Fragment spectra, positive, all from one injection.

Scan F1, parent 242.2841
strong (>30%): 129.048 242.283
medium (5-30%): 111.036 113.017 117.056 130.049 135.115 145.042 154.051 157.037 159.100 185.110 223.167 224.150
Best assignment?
Ion formula C16H36N+; adduct and structure open. A better scan would help confirm this. tR 7.9 min.

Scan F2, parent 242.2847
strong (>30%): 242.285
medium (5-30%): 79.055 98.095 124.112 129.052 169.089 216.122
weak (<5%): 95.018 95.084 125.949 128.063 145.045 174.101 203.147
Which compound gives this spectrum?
Ion formula C16H36N+; adduct and structure open. A better scan would help confirm this. tR 7.9 min.

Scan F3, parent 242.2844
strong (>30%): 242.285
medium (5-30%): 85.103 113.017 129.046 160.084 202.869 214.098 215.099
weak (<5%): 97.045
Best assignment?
Ion formula probably C16H36N+. tR 7.9 min.

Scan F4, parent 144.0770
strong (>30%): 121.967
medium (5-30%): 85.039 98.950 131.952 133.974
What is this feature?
Ion formula probably C5H10N3O2+. Much of the strong signal is not assigned to this ion. tR 8.0 min.

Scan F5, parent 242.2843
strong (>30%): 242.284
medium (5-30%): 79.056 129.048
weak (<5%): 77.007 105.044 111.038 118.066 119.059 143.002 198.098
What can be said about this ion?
Ion formula probably C16H36N+. tR 8.0 min.

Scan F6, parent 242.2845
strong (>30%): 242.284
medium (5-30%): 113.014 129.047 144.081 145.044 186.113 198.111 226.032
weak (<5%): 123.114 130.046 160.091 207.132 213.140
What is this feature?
Ion formula C16H36N+; adduct and structure open. A better scan would help confirm this. tR 8.0 min.

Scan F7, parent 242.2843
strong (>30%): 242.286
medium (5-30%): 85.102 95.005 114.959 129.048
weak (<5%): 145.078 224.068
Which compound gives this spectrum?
Ion formula probably C16H36N+. tR 8.0 min.

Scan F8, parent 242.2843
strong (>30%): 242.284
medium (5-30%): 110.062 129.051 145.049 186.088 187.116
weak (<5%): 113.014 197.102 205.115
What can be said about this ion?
Ion formula probably C16H36N+. tR 8.0 min.

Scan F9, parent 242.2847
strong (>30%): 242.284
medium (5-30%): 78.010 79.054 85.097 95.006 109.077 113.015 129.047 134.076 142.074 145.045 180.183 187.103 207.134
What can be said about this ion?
Ion formula C16H36N+; adduct and structure open. A better scan would help confirm this. tR 8.0 min.

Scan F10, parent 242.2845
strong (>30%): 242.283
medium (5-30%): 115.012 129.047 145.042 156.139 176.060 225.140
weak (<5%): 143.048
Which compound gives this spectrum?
Ion formula probably C16H36N+. tR 8.1 min.

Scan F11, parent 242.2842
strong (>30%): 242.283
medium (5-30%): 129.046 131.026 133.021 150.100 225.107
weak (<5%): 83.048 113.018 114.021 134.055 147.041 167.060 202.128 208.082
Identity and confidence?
Ion formula probably C16H36N+. tR 8.1 min.

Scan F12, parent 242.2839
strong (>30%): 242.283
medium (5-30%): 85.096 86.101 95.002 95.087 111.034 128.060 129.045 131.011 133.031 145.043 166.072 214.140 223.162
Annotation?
Ion formula probably C16H36N+. A better scan would help confirm this. tR 8.2 min.

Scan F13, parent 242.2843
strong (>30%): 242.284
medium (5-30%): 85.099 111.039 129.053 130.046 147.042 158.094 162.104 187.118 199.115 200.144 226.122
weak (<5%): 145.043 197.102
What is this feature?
Ion formula probably C16H36N+. tR 8.2 min.

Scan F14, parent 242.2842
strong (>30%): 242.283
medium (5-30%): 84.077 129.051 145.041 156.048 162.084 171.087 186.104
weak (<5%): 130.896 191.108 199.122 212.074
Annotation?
Ion formula probably C16H36N+. tR 8.2 min.

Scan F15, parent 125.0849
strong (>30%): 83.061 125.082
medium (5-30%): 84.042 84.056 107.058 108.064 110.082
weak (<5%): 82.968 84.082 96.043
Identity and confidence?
Unassigned. tR 8.2 min.

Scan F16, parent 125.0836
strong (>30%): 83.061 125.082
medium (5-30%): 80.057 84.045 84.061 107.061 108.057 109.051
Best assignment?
C5H9N4+; most likely C5H8N4 as [M+H]+. No structure assigned. A better scan would help confirm this. Estimated probability 0.74. tR 8.3 min.
Chance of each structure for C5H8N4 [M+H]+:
0.16 4,6-dimethyl-1,3,5-triazin-2-amine, Cc1nc(C)nc(N)n1
0.84 other
Peaks:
83.061 = C4H7N2+
109.051 = C4H5N4+
125.082 = C5H9N4+ (precursor)

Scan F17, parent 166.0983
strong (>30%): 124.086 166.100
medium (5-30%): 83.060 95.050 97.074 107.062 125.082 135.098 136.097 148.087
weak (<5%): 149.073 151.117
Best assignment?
C8H12N3O+; most likely C8H11N3O as [M+H]+. No structure assigned. Estimated probability 0.82. tR 8.3 min.
Chance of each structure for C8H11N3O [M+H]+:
0.06 N-(2,4-diaminophenyl)acetamide, CC(=O)Nc1ccc(N)cc1N
0.05 CC(=O)Nc1ccc(C)c(N)n1 (in silico)
0.04 CC(=O)Nc1nc(N)ccc1C (in silico)
0.04 CC(=O)Nc1cc(C)cc(N)n1 (in silico)
0.81 other
Peaks:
83.060 = C4H7N2+
95.050 = C6H7O+
124.086 = C6H10N3+
148.087 = C8H10N3+

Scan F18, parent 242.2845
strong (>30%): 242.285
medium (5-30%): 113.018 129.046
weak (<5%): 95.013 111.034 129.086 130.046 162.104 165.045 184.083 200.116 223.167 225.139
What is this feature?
Ion formula probably C16H36N+. tR 8.3 min.

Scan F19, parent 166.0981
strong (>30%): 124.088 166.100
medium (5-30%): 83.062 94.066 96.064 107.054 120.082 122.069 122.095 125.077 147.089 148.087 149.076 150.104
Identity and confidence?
C8H12N3O+; most likely C8H11N3O as [M+H]+. No structure assigned. tR 8.4 min.

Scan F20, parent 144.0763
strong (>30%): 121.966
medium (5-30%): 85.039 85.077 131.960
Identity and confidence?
Ion formula probably C5H10N3O2+. A better scan would help confirm this. Much of the strong signal is not assigned to this ion. tR 8.5 min.

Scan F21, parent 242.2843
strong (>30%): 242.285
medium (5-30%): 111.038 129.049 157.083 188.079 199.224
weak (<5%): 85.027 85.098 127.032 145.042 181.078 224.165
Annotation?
Ion formula probably C16H36N+. tR 8.5 min.

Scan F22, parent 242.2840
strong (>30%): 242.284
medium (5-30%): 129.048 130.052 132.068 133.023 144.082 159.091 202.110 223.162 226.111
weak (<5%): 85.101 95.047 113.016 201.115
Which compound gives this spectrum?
Ion formula probably C16H36N+. A better scan would help confirm this. tR 8.5 min.

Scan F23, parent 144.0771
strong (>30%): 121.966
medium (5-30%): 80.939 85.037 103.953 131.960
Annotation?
Ion formula C5H10N3O2+; adduct and structure open. A better scan would help confirm this. Much of the strong signal is not assigned to this ion. tR 8.5 min.

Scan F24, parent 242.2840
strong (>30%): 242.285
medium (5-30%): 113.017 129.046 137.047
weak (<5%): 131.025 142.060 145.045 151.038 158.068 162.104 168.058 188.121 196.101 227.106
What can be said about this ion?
Ion formula probably C16H36N+. A better scan would help confirm this. tR 8.6 min.

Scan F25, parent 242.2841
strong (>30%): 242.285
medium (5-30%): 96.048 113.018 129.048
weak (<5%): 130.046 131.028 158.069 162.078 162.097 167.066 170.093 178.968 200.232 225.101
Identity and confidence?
Ion formula C16H36N+; adduct and structure open. A better scan would help confirm this. tR 8.6 min.

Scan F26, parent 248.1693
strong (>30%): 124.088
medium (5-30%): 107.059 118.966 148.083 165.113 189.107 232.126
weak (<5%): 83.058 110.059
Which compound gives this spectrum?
Ion formula probably C12H19N6+. The selected precursor is its M+1 isotope peak. Estimated probability 0.73. tR 8.6 min.

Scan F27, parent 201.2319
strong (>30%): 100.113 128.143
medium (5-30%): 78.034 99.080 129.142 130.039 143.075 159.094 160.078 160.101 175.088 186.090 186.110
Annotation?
Ion formula C12H29N2+; adduct and structure open. A better scan would help confirm this. tR 8.6 min.

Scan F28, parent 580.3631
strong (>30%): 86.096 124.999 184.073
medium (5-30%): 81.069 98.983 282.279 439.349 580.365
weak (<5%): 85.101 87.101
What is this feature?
Ion formula probably C28H55NO9P+. Estimated probability 0.87. tR 8.6 min.
Peaks:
81.069 = C6H9+
85.101 = C6H13+
86.096 = C5H12N+
98.983 = H4O4P+
282.279 = C18H36NO+
439.349 = C23H52O5P+
580.365 = C28H55NO9P+ (precursor)

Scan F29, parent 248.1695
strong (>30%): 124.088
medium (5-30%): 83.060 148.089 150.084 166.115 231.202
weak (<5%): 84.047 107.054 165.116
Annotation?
Ion formula probably C12H19N6+. The selected precursor is its M+1 isotope peak. Estimated probability 0.81. tR 8.6 min.

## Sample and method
Species: Mus musculus
MS platform: maXis
Health: uninfected control
Material: heart tissue
Project: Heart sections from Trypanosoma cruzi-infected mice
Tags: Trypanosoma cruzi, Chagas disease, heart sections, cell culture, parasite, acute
